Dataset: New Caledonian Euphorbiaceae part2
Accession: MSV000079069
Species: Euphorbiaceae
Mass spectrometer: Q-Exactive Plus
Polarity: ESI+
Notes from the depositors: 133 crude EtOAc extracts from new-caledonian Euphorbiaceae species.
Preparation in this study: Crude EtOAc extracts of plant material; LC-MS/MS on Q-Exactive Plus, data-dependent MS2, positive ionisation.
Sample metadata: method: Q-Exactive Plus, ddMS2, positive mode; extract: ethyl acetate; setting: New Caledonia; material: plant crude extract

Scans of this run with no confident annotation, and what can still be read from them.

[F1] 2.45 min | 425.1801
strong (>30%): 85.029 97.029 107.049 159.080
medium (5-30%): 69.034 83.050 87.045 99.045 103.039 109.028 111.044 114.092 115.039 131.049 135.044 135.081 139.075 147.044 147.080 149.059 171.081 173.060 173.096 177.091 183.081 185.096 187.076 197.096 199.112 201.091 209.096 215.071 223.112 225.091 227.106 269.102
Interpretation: Low-mass fragments fit 135.081 C9H11O+, 115.039 C5H7O3+, 114.092 C6H12NO+, 111.044 C6H7O2+, 109.028 C6H5O2+, 107.049 C7H7O+, 103.039 C4H7O3+, 99.045 C5H7O2+, 97.029 C5H5O2+, 87.045 C4H7O2+, 85.029 C4H5O2+, 83.050 C5H7O+, 69.034 C4H5O+.

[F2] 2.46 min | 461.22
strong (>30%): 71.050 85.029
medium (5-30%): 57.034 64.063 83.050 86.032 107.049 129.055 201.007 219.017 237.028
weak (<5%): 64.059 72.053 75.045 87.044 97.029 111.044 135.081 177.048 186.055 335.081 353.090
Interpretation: Best ion formula, uncertain: C21H34NO10+. What was isolated is the M+1 isotope of that ion.

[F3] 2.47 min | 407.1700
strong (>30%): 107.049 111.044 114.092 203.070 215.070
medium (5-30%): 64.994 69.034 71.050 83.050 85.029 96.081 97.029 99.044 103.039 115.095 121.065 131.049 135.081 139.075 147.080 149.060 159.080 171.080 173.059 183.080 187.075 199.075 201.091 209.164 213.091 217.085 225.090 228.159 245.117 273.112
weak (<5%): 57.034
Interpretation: Low-mass fragments fit 135.081 C9H11O+, 131.049 C9H7O+, 121.065 C8H9O+, 114.092 C6H12NO+, 111.044 C6H7O2+, 107.049 C7H7O+, 103.039 C4H7O3+, 99.044 C5H7O2+, 97.029 C5H5O2+, 96.081 C6H10N+, 85.029 C4H5O2+, 83.050 C5H7O+, 71.050 C4H7O+, 69.034 C4H5O+.

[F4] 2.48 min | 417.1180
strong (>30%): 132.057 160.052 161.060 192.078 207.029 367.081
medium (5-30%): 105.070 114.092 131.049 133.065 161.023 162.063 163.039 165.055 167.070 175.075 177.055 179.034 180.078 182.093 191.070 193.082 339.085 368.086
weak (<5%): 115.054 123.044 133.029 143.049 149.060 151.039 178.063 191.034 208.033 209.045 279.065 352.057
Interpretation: Low-mass fragments fit 114.092 C6H12NO+, 105.070 C8H9+.

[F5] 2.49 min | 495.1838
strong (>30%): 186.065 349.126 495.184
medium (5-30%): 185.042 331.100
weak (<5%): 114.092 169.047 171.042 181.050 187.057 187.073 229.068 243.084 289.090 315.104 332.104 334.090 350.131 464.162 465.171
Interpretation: Low-mass fragments fit 114.092 C6H12NO+.

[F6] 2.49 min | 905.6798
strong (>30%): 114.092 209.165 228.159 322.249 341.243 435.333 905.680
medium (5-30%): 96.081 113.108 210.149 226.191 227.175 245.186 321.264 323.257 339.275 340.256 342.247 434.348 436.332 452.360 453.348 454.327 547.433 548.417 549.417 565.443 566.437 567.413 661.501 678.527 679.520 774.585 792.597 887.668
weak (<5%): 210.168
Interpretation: Low-mass fragments fit 114.092 C6H12NO+, 113.108 C6H13N2+, 96.081 C6H10N+.

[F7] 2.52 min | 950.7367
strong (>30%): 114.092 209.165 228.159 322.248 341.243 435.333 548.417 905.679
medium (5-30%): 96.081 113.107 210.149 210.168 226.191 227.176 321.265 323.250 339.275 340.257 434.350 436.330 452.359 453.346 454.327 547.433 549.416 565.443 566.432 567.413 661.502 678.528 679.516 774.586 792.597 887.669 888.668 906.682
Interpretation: Low-mass fragments fit 114.092 C6H12NO+, 113.107 C6H13N2+, 96.081 C6H10N+.

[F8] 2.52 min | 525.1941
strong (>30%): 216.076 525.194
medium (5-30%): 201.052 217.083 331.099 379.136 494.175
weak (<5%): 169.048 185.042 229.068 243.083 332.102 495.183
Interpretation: No confident match or formula.

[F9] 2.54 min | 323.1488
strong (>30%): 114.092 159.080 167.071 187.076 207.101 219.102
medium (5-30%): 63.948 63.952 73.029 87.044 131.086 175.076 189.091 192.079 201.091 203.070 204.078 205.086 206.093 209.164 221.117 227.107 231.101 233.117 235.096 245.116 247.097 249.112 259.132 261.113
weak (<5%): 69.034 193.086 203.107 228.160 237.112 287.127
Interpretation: Low-mass fragments fit 167.071 C9H11O3+, 131.086 C10H11+, 114.092 C6H12NO+, 87.044 C4H7O2+, 73.029 C3H5O2+.

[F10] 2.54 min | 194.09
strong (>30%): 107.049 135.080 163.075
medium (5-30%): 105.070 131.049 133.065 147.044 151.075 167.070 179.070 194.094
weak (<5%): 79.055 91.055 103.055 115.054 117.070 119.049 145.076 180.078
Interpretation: No confident match or formula.

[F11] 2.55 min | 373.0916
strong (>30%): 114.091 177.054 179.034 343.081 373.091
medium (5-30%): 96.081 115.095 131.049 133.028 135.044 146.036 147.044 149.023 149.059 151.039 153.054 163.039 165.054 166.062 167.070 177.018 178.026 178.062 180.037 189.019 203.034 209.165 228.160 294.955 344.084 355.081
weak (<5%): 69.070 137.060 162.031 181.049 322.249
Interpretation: Low-mass fragments fit 149.023 C8H5O3+, 131.049 C9H7O+, 114.091 C6H12NO+, 96.081 C6H10N+. Often a marker: 149.023 (phthalate); isomers are possible.

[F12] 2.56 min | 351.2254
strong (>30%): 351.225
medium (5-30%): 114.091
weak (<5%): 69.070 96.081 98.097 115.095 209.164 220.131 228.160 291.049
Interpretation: Low-mass fragments fit 114.091 C6H12NO+, 98.097 C6H12N+, 96.081 C6H10N+, 69.070 C5H9+.

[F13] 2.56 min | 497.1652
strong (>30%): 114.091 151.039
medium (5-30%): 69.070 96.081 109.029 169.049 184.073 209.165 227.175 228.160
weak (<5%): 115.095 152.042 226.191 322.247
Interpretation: Low-mass fragments fit 151.039 C8H7O3+, 114.091 C6H12NO+, 109.029 C6H5O2+, 96.081 C6H10N+, 69.070 C5H9+.

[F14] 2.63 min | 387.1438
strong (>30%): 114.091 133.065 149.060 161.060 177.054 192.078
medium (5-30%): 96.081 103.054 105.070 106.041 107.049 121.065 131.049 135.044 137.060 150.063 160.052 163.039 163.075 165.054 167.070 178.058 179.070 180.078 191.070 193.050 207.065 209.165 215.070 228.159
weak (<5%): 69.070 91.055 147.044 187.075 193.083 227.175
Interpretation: Low-mass fragments fit 137.060 C8H9O2+, 121.065 C8H9O+, 114.091 C6H12NO+, 107.049 C7H7O+, 105.070 C8H9+, 103.054 C8H7+, 96.081 C6H10N+.

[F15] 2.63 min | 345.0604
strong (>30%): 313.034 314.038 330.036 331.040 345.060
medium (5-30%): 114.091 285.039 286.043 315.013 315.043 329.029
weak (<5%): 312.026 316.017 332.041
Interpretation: Low-mass fragments fit 114.091 C6H12NO+.

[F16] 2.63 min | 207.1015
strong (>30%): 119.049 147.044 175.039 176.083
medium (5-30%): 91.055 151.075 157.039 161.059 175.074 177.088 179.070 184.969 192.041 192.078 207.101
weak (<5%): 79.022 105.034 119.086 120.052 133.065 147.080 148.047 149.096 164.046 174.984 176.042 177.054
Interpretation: Low-mass fragments fit 91.055 C7H7+. Often a marker: 91.055 (benzyl or tropylium); isomers are possible.
